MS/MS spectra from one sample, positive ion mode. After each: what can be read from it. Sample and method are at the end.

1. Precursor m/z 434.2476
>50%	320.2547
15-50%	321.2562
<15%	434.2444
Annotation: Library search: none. Candidate ion formulas, none certain: C21H41NO4PS+ (score 0.09, explains 100%). tR 6.5 min.

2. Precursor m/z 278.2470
>50%	95.0869 [C7H11+]; 107.0867 [C8H11+]; 123.1166 [C9H15+]; 145.1008 [C11H13+]; 261.2205 [C18H29O+]
15-50%	105.0702 [C8H9+]; 109.1026 [C8H13+]; 121.1022 [C9H13+]; 131.0863 [C10H11+]; 135.1150; 147.1184 [C11H15+]; 149.1332 [C11H17+]; 161.1341 [C12H17+]; 187.1486
Annotation: C18H32NO+; most likely C18H31NO as [M+H]+. No structure assigned. tR 6.6 min.

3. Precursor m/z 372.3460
>50%	311.2931 [C20H39O2+]
15-50%	106.0863 [C4H12NO2+]; 312.2988
<15%	311.2499; 313.3072; 325.3258; 372.3475 [precursor]
Annotation: C22H46NO3+; most likely C22H45NO3 as [M+H]+. No structure assigned. Class: Fatty Acyls. This scan alone may not settle the call. tR 6.8 min.
Candidates for C22H45NO3 [M+H]+, with the chance of each: N,N-bis(2-hydroxyethyl)octadecanamide, CCCCCCCCCCCCCCCCCC(=O)N(CCO)CCO, p=0.05; 2-(2-aminoethoxy)ethyl octadecanoate, CCCCCCCCCCCCCCCCCC(=O)OCCOCCN, p=0.05; 2-(2-hydroxyethylamino)ethyl octadecanoate, CCCCCCCCCCCCCCCCCC(=O)OCCNCCO, p=0.03; other, p=0.87

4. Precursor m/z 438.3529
>50%	132.1020 [C6H14NO2+]; 438.3555 [precursor]
<15%	100.0805; 107.0893; 132.0657 [C5H10NO3+]; 133.0549; 133.0993; 140.0715 [C7H10NO2+]; 154.1248; 156.1710; 172.0270; 242.2466 [C15H32NO+]; 291.0691; 397.1645
Annotation: [M+Na]+ of C24H49NO4; a weak lead is CCCCCCCCCCCCCCCCCC(=O)OCCN(CCO)CCO or something close to it. Class: Fatty Acyls. This ion alone may not settle the call. tR 6.8 min.

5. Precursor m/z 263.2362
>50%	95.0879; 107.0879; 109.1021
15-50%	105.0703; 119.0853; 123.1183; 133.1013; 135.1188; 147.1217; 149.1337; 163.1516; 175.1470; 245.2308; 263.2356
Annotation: Composition C18H31O+; not identified further. Some main peaks are unassigned, so the spectrum may be mixed. tR 6.9 min.

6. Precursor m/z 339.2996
>50%	294.2784 [C19H36NO+]
15-50%	95.0868 [C7H11+]; 109.1018 [C8H13+]; 135.1171 [C10H15+]; 149.1315 [C11H17+]; 182.1913 [C12H24N+]; 247.2417 [C18H31+]; 265.2515 [C18H33O+]; 295.2816
<15%	107.0878; 121.1005 [C9H13+]; 122.1069; 153.1274 [C10H17O+]; 282.2716
Annotation: C20H39N2O2+; most likely C20H38N2O2 as [M+H]+. No structure assigned. tR 7.0 min.
Candidates for C20H38N2O2 [M+H]+, with the chance of each: N-(2-amino-2-oxoethyl)octadec-9-enamide, CCCCCCCCC=CCCCCCCCC(=O)NCC(N)=O, p=0.45; N-(2-aminoacetyl)octadec-9-enamide, CCCCCCCCC=CCCCCCCCC(=O)NC(=O)CN, p=0.05; other, p=0.50

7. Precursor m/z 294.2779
>50%	294.2788 [precursor]
15-50%	265.2514 [C18H33O+]
<15%	95.0888; 97.1027 [C7H13+]; 109.1023 [C8H13+]; 121.1001 [C9H13+]; 135.1155; 147.1201; 149.1304; 151.1483 [C11H19+]; 182.1909 [C12H24N+]; 247.2397; 256.2606; 277.2552 [C19H33O+]
Annotation: Best ion formula, uncertain: C19H36NO+. tR 7.1 min.
Candidates for C19H35NO [M+H]+, with the chance of each: hydroxy perhexiline, OC1CCC(C(CC2CCCCN2)C2CCCCC2)CC1, p=0.07; other, p=0.93

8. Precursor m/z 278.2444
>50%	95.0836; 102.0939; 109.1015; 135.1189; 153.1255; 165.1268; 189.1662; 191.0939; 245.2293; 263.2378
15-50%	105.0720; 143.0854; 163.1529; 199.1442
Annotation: Best ion formula, uncertain: C16H33NNaO+. This ion alone may not settle the call. Some main peaks are unassigned, so the spectrum may be mixed. tR 7.2 min.

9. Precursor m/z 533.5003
>50%	268.2628 [C17H34NO+]; 278.2453 [C16H33NNaO+]
15-50%	256.2635 [C16H34NO+]; 280.2631
<15%	124.1241; 126.0973; 250.1761 [C13H25NNaO2+]; 263.2394 [C18H31O+]; 269.2682; 279.1212; 279.2420; 307.1109; 339.3239 [C22H43O2+]; 530.4293
Annotation: Tentatively the lipid FA 15:0 amide of methylamine (C16H33NO, [2M+Na]+). This ion alone may not settle the call. tR 7.2 min.

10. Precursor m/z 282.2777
>50%	282.2796 [precursor]
15-50%	95.0884; 97.0658 [C6H9O+]; 97.1022 [C7H13+]; 100.0768 [C5H10NO+]; 107.0874; 109.1010 [C8H13+]; 114.0926 [C6H12NO+]; 121.1018 [C9H13+]; 135.1177 [C10H15+]; 149.1324 [C11H17+]; 240.2679 [C16H34N+]; 247.2397; 265.2504
Annotation: C18H36NO+; most likely C18H35NO as [M+H]+. No structure assigned. Class: Fatty Acyls. tR 7.3 min.

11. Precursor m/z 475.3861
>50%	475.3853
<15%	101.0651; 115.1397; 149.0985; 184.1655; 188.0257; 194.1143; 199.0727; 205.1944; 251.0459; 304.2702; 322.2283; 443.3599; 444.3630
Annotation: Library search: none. Formula: undetermined. Mass differences fit CH4O to 443.3599. tR 7.3 min.

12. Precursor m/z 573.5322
>50%	304.2605 [C18H35NNaO+]
<15%	246.2441; 292.2586; 293.2617; 295.1082; 305.2621
Annotation: C35H70N2NaO2+; most likely C35H70N2O2 as [M+Na]+. No structure assigned. This ion alone may not settle the call. tR 7.4 min.

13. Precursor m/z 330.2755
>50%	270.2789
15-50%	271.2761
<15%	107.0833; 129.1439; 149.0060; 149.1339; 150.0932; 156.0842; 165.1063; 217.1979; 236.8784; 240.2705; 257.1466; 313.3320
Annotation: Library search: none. Candidate ion formulas, none certain: C17H36N3O3+ (score 0.16, explains 51%). By mass alone: 149.1339 C11H17+. tR 7.5 min.

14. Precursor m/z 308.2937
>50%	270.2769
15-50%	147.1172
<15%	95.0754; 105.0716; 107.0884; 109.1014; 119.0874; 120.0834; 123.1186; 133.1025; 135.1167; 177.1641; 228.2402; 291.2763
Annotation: Best ion formula, uncertain: C20H38NO+. tR 7.5 min.

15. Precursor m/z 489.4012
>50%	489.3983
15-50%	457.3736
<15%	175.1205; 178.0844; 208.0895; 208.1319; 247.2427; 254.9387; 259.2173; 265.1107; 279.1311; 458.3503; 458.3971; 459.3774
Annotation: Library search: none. Candidate ion formulas, none certain: C25H53N4O5+ (score 0.08, explains 75%). tR 7.5 min.

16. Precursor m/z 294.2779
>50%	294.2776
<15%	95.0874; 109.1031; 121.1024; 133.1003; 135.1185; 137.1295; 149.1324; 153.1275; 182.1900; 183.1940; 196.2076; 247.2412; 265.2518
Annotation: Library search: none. Formula: undetermined. By mass alone: 121.1024 C9H13+. tR 7.6 min.

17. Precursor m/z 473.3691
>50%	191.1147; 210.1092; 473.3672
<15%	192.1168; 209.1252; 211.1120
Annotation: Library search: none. Candidate ion formulas, none certain: C24H49N4O5+ (score 0.13, explains 100%). tR 7.6 min.

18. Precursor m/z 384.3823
>50%	146.1546 [C8H20NO+]
15-50%	128.1416; 366.3620
<15%	95.0881; 109.1023 [C8H13+]; 135.1161 [C10H15+]; 144.1376 [C8H18NO+]; 147.1575; 228.2362; 239.2366 [C16H31O+]; 256.2566; 257.2595; 368.3864; 384.3822 [precursor]
Annotation: C24H50NO2+; most likely C24H49NO2 as [M+H]+. No structure assigned. Class: Fatty Acyls. tR 7.7 min.

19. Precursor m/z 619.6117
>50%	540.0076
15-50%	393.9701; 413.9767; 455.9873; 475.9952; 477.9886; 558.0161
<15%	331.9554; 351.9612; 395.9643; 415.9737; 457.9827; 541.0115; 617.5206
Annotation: Likely inorganic or metal-containing ion. tR 7.9 min.

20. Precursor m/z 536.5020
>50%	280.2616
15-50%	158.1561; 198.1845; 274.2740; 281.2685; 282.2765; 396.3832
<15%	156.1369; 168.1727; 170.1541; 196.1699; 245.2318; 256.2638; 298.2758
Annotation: Composition C34H66NO3+; not identified further. tR 8.0 min.

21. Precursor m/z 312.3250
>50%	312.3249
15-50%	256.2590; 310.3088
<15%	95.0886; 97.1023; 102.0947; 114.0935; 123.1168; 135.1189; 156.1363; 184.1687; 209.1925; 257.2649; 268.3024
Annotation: Best ion formula, uncertain: C20H42NO+. This scan alone may not settle the call. tR 8.0 min.

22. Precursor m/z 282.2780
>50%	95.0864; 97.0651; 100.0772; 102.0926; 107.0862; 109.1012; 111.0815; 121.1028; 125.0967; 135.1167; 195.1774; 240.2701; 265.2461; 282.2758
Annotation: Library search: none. Candidate ion formulas, none certain: C18H36NO+ (score 0.85, explains 81%). If C18H36NO+: fragments: 240.2701 C16H34N+, 135.1167 C10H15+, 125.0967 C8H13O+, 121.1028 C9H13+, 111.0815 C7H11O+, 109.1012 C8H13+, 107.0862 C8H11+, 102.0926 C5H12NO+, 100.0772 C5H10NO+, 97.0651 C6H9O+, 95.0864 C7H11+. Mass differences fit C2H2O to 240.2701. tR 8.0 min.

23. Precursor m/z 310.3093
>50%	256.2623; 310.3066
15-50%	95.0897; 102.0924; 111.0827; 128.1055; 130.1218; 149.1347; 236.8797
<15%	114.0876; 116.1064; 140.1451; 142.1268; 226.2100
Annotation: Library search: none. Formula: undetermined. tR 8.0 min.

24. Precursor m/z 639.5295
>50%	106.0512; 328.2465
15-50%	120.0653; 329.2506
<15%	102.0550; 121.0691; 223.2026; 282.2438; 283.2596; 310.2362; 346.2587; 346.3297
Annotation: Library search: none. Candidate ion formulas, none certain: C37H71N2O6+ (score 0.13, explains 83%). By mass alone: 120.0653 C4H10NO3+, 102.0550 C4H8NO2+. tR 8.0 min.

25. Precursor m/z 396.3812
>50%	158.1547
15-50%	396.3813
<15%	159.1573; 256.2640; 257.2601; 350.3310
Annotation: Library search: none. Candidate ion formulas, none certain: C25H50NO2+ (score 0.52, explains 42%). Top candidate: [M+H]+ of C25H49NO2. If C25H50NO2+: fragment formulas: 256.2640 C16H34NO+, 158.1547 C9H20NO+. tR 8.1 min.

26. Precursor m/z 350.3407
>50%	350.3415 [precursor]
15-50%	95.0851 [C7H11+]; 312.3271 [C20H42NO+]; 321.3148 [C22H41O+]
<15%	107.0852 [C8H11+]; 109.1018 [C8H13+]; 121.1022 [C9H13+]; 149.1376; 153.1279 [C10H17O+]; 156.1716; 156.9954; 224.2035 [C14H26NO+]; 237.1289; 303.3055 [C22H39+]
Annotation: Best ion formula, uncertain: C23H44NO+. tR 8.2 min.

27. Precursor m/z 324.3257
>50%	256.2634 [C16H34NO+]
15-50%	324.3271 [precursor]
<15%	97.0685; 97.0965; 102.0898; 109.1046; 147.0824; 151.1157; 158.1540 [C9H20NO+]; 247.2432 [C18H31+]; 257.2682; 282.3014; 284.2949 [C18H38NO+]; 285.2766
Annotation: C21H42NO+; most likely C21H41NO as [M+H]+. No structure assigned. tR 8.2 min.

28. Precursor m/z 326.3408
>50%	326.3422 [precursor]
15-50%	256.2635 [C16H34NO+]
<15%	95.0878; 102.0945; 103.0776; 111.0806 [C7H11O+]; 135.1183 [C10H15+]; 144.1369; 173.1572; 200.1973; 257.2662; 258.2629; 285.2786; 324.3222
Annotation: C21H44NO+; most likely C21H43NO as [M+H]+. No structure assigned. tR 8.2 min.
Candidates for C21H43NO [M+H]+, with the chance of each: amylamine-C16:0, CCCCCCCCCCCCCCCC(=O)NCCCCC, p=0.14; N-(3-methylbutyl)hexadecanamide, CCCCCCCCCCCCCCCC(=O)NCCC(C)C, p=0.08; N-hexadecylpentanamide, CCCCCCCCCCCCCCCCNC(=O)CCCC, p=0.05; other, p=0.73

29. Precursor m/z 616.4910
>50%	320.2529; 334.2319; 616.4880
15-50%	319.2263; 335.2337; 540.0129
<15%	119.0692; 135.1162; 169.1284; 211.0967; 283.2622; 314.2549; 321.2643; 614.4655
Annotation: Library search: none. Formula: undetermined. By mass alone: 119.0692 C5H11O3+. tR 8.2 min.

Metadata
Sample origin: Bacillus subtilis
Mass spectrometer: maXis
Study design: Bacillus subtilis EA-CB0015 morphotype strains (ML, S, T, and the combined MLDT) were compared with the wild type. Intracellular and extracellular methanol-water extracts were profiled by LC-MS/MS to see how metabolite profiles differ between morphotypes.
Run details: strain: EA-CB0015; run type: standard
Study: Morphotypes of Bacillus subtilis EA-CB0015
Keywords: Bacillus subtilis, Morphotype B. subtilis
